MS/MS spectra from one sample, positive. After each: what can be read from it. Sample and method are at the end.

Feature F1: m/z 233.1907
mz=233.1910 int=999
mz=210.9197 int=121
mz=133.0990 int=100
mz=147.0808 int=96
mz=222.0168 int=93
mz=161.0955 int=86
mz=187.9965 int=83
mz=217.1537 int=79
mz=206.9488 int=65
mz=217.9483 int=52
Composition C16H25O+; not identified further. A better scan would help confirm this. Elutes at 4.7 min.

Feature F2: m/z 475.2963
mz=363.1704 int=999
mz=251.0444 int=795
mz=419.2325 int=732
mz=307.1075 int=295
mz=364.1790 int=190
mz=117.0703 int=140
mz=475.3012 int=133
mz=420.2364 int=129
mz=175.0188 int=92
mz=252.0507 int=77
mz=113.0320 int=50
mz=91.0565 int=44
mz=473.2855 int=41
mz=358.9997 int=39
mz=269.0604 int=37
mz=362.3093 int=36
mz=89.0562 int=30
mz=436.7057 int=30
Ion C28H44O4P+, likely [M+H]+ of C28H43O4P; structure open. Class: Organic phosphoric acids and derivatives. Elutes at 4.7 min.
Chance of each structure for C28H43O4P [M+H]+: bis(2,4-ditert-butylphenyl) hydrogen phosphate, CC(C)(C)c1ccc(OP(=O)(O)Oc2ccc(C(C)(C)C)cc2C(C)(C)C)c(C(C)(C)C)c1 30%; bis(2,6-ditert-butylphenyl) hydrogen phosphate, CC(C)(C)c1cccc(C(C)(C)C)c1OP(=O)(O)Oc1c(C(C)(C)C)cccc1C(C)(C)C 7%; CC(C)(C)CC(C)(C)c1ccc(OP(=O)(O)Oc2ccc(C(C)(C)CC(C)(C)C)cc2)cc1 4%; bis(3,5-ditert-butylphenyl) hydrogen phosphate, CC(C)(C)c1cc(OP(=O)(O)Oc2cc(C(C)(C)C)cc(C(C)(C)C)c2)cc(C(C)(C)C)c1 3%; not listed 56%
Assigned peaks: 117.0703 C9H9+; 307.1075 C16H20O4P+ (C12H24 lost); 363.1704 C20H28O4P+ (C8H16 lost); 364.1790 C20H29O4P+•; 419.2325 C24H36O4P+ (C4H8 lost); 475.3012 C28H44O4P+ (precursor)

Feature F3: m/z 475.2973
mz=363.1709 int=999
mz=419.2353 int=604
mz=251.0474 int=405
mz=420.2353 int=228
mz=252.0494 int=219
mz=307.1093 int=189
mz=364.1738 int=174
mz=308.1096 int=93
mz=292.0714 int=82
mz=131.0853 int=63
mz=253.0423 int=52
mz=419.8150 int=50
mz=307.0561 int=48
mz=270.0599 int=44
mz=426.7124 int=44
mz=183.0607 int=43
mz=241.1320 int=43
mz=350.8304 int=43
Ion C28H44O4P+, likely [M+H]+ of C28H43O4P; structure open. Class: Organic phosphoric acids and derivatives. A better scan would help confirm this. Elutes at 4.8 min.
Chance of each structure for C28H43O4P [M+H]+: bis(2,4-ditert-butylphenyl) hydrogen phosphate, CC(C)(C)c1ccc(OP(=O)(O)Oc2ccc(C(C)(C)C)cc2C(C)(C)C)c(C(C)(C)C)c1 30%; bis(2,6-ditert-butylphenyl) hydrogen phosphate, CC(C)(C)c1cccc(C(C)(C)C)c1OP(=O)(O)Oc1c(C(C)(C)C)cccc1C(C)(C)C 6%; CC(C)(C)CC(C)(C)c1ccc(OP(=O)(O)Oc2ccc(C(C)(C)CC(C)(C)C)cc2)cc1 3%; bis(3,5-ditert-butylphenyl) hydrogen phosphate, CC(C)(C)c1cc(OP(=O)(O)Oc2cc(C(C)(C)C)cc(C(C)(C)C)c2)cc(C(C)(C)C)c1 3%; not listed 58%
Assigned peaks: 131.0853 C10H11+; 307.1093 C16H20O4P+ (C12H24 lost); 363.1709 C20H28O4P+ (C8H16 lost); 419.2353 C24H36O4P+ (C4H8 lost)

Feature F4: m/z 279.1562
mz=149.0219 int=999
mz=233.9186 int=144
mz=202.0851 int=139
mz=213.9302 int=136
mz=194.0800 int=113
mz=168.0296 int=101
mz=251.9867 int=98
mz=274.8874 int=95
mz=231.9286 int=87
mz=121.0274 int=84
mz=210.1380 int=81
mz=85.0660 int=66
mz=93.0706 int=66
Tentative composition C14H24NaO4+. A better scan would help confirm this. Elutes at 4.8 min.

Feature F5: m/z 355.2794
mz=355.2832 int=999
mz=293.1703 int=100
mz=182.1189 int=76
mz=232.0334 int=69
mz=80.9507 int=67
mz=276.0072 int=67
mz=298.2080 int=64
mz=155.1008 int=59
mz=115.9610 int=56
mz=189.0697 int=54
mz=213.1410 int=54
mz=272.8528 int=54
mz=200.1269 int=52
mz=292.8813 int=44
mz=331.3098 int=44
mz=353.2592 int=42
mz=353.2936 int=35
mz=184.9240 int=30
Tentative composition C19H40NaO4+. This ion alone may not settle the call. Elutes at 5.0 min.

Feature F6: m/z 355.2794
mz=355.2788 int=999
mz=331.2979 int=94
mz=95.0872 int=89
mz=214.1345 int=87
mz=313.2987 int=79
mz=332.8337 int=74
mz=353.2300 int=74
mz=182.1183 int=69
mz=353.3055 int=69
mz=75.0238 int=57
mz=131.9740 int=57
Tentative composition C19H40NaO4+. This ion alone may not settle the call. Elutes at 5.1 min.

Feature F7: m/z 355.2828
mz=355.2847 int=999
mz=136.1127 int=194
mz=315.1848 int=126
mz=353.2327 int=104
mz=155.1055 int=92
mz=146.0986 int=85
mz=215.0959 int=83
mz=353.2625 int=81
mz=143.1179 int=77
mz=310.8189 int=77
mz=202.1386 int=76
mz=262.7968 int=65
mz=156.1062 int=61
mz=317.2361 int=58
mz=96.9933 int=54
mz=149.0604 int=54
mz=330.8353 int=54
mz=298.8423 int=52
Tentative composition C21H39O4+. A better scan would help confirm this. Elutes at 5.1 min.

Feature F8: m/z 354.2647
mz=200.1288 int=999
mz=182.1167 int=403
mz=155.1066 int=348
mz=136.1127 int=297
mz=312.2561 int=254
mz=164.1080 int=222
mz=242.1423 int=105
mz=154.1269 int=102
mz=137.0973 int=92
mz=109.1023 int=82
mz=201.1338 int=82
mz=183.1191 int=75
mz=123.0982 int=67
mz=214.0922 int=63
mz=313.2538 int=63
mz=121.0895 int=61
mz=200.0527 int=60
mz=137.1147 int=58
Composition C20H36NO4+; not identified further. A better scan would help confirm this. Elutes at 5.1 min.
Assigned peaks: 136.1127 C9H14N+; 155.1066 C9H15O2+ (C11H21NO2 lost); 182.1167 C10H16NO2+ (C10H20O2 lost); 200.1288 C10H18NO3+ (C10H18O lost)

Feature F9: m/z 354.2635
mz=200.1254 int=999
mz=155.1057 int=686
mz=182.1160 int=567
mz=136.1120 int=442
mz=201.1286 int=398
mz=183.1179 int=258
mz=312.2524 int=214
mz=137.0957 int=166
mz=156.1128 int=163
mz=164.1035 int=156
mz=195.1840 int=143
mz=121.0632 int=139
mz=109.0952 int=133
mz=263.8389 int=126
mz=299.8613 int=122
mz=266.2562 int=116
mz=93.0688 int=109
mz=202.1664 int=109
Composition C20H36NO4+; not identified further. Elutes at 5.2 min.

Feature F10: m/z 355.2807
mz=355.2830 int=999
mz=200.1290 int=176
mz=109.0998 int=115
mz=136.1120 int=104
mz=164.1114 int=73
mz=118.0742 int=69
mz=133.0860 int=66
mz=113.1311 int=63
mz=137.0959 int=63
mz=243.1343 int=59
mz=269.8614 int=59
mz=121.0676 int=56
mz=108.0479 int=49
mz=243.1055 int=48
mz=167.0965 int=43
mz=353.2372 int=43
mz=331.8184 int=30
Tentative composition C19H40NaO4+. This ion alone may not settle the call. Elutes at 5.2 min.

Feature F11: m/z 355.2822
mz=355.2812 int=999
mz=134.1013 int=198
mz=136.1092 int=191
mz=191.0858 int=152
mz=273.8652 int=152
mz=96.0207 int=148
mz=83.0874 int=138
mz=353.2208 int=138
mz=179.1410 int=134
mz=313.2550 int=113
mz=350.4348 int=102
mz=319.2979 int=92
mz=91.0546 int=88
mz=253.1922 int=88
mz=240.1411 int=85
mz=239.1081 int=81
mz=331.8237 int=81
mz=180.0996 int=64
Tentative composition C21H39O4+. A better scan would help confirm this. Elutes at 5.2 min.

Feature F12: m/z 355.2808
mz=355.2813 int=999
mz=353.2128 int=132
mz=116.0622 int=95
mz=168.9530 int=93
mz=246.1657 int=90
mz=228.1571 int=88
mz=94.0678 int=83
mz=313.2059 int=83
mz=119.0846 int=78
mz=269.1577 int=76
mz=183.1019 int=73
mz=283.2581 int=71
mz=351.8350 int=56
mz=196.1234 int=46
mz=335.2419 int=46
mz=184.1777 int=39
Tentative composition C19H40NaO4+. This ion alone may not settle the call. Elutes at 5.2 min.

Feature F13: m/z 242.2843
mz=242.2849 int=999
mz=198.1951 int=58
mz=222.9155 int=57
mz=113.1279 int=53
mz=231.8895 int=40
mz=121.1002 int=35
Composition C16H36N+; not identified further. Elutes at 5.2 min.

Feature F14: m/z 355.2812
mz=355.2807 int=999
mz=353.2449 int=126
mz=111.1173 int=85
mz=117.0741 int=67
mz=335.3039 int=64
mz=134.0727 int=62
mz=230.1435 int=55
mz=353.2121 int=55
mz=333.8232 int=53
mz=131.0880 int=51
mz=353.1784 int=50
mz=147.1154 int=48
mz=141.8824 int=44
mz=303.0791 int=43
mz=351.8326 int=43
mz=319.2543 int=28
Composition C19H40NaO4+; not identified further. This ion alone may not settle the call. Elutes at 5.3 min.

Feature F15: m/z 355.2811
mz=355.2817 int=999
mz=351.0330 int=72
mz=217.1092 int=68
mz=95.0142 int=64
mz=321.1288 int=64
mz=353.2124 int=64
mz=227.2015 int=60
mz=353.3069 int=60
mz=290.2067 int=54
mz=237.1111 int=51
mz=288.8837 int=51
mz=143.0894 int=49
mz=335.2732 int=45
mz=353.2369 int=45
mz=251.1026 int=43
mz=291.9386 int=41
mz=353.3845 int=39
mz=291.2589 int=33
Tentative composition C19H40NaO4+. This ion alone may not settle the call. Elutes at 5.3 min.

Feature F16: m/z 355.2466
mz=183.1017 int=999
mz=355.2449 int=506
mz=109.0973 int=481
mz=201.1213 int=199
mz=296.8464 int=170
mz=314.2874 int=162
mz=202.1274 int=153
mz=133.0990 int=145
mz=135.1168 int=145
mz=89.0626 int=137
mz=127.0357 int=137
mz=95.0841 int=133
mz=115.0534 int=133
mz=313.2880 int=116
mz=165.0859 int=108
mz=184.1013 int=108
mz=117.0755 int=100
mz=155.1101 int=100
No annotation. Elutes at 5.4 min.

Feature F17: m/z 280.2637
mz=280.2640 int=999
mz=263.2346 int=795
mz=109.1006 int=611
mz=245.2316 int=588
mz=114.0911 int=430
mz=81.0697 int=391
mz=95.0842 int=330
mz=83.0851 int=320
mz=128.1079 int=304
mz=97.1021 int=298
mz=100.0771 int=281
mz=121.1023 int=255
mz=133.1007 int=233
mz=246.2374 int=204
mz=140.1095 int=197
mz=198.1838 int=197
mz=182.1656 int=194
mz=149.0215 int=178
Composition C18H34NO+; not identified further. Elutes at 5.4 min.

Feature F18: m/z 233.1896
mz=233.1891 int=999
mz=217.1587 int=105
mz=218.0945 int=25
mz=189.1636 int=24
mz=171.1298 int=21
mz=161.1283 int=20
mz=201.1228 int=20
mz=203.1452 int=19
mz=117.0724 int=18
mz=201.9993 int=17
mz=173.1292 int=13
Tentative composition C16H25O+. Elutes at 5.5 min.

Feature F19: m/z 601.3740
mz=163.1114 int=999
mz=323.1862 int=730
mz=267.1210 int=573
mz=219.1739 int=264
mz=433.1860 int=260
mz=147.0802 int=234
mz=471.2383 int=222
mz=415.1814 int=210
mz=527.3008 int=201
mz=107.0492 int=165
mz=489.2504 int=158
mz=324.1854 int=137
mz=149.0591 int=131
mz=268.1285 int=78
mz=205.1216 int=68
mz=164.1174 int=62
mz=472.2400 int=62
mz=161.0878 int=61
Tentative composition C35H53O8+. Elutes at 5.9 min.
Chance of each structure for C35H52O8 [M+H]+: CC(C)(C)c1cc(CCC(=O)OCC(CO)(CO)COC(=O)CCc2cc(C(C)(C)C)c(O)c(C(C)(C)C)c2)ccc1O (in silico) 16%; not listed 84%
Assigned peaks: 107.0492 C7H7O+; 147.0802 C10H11O+; 149.0591 C9H9O2+; 163.1114 C11H15O+; 205.1216 C13H17O2+; 219.1739 C15H23O+; 267.1210 C14H19O5+; 323.1862 C18H27O5+; 324.1854 C25H24+•; 433.1860 C23H29O8+ (C12H24 lost); 471.2383 C27H35O7+ (C8H18O lost); 489.2504 C27H37O8+ (C8H16 lost); 527.3008 C31H43O7+ (C4H10O lost)

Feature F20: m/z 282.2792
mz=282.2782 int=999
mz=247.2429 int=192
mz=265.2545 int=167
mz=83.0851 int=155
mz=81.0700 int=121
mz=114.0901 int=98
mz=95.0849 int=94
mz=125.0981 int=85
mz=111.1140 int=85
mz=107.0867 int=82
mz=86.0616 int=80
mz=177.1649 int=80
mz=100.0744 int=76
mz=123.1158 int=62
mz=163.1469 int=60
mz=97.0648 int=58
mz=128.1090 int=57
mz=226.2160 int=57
Tentatively the lipid FA 18:1 amide (C18H35NO, [M+H]+). Elutes at 5.9 min.

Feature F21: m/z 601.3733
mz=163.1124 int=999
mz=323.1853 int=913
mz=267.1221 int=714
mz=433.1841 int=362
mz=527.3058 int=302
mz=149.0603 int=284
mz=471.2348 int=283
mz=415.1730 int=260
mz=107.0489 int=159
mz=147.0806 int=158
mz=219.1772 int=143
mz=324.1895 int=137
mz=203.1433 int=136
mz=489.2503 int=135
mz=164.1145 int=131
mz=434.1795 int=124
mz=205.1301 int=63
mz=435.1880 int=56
Tentative composition C35H53O8+. Elutes at 5.9 min.
Chance of each structure for C35H52O8 [M+H]+: CC(C)(C)c1cc(CCC(=O)OCC(CO)(CO)COC(=O)CCc2cc(C(C)(C)C)c(O)c(C(C)(C)C)c2)ccc1O (in silico) 16%; not listed 84%
Assigned peaks: 107.0489 C7H7O+; 147.0806 C10H11O+; 149.0603 C9H9O2+; 163.1124 C11H15O+; 203.1433 C14H19O+; 267.1221 C14H19O5+; 323.1853 C18H27O5+; 415.1730 C23H27O7+ (C12H26O lost); 433.1841 C23H29O8+ (C12H24 lost); 471.2348 C27H35O7+ (C8H18O lost); 489.2503 C27H37O8+ (C8H16 lost)

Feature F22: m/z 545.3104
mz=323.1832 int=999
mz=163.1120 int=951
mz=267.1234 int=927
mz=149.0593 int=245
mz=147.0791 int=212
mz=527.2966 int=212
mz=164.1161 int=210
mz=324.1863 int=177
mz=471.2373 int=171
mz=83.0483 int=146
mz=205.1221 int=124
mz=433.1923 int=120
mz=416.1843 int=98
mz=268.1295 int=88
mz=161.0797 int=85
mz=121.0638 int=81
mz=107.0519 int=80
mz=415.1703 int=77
Tentatively CC(C)(C)c1cc(CCC(=O)OCC(CO)(CO)COC(=O)CCc2ccc(O)c(C(C)(C)C)c2)ccc1O (C31H44O8, [M+H]+). Class: Benzene and substituted derivatives. Elutes at 6.0 min.
Chance of each structure for C31H44O8 [M+H]+: CC(C)(C)c1cc(CCC(=O)OCC(CO)(CO)COC(=O)CCc2ccc(O)c(C(C)(C)C)c2)ccc1O 69%; not listed 31%
Assigned peaks: 83.0483 C5H7O+; 121.0638 C8H9O+; 147.0791 C10H11O+; 149.0593 C9H9O2+; 161.0797 C7H13O4+; 163.1120 C11H15O+; 205.1221 C13H17O2+; 267.1234 C14H19O5+; 323.1832 C18H27O5+; 471.2373 C27H35O7+ (C4H10O lost); 527.2966 C31H43O7+ (H2O lost)

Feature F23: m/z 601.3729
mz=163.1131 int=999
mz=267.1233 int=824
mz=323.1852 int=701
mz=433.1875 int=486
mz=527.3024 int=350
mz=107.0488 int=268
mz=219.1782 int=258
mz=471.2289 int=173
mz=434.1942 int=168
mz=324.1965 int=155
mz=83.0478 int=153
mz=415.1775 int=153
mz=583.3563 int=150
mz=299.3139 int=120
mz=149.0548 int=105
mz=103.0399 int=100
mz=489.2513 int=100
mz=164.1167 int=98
Ion C35H53O8+, likely [M+H]+ of C35H52O8; structure open. Class: Benzene and substituted derivatives. A better scan would help confirm this. Elutes at 6.0 min.
Assigned peaks: 107.0488 C7H7O+; 267.1233 C14H19O5+; 323.1852 C18H27O5+; 433.1875 C23H29O8+ (C12H24 lost); 434.1942 C23H30O8+•; 527.3024 C31H43O7+ (C4H10O lost)

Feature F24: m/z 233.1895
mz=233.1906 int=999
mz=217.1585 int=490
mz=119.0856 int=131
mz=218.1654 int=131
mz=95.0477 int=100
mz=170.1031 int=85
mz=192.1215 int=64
Tentative composition C16H25O+. Elutes at 6.0 min.
Assigned peaks: 119.0856 C9H11+ (C7H14O lost); 217.1585 C15H21O+ (CH4 lost); 218.1654 C15H22O+•; 233.1906 C16H25O+ (precursor)

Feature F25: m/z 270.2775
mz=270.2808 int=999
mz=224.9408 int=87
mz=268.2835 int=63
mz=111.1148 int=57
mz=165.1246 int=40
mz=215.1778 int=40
Tentative composition C17H36NO+. A better scan would help confirm this. Elutes at 6.1 min.

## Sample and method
Acquired on: maXis
Run type: blank
Study: AMG 500 09202016
MassIVE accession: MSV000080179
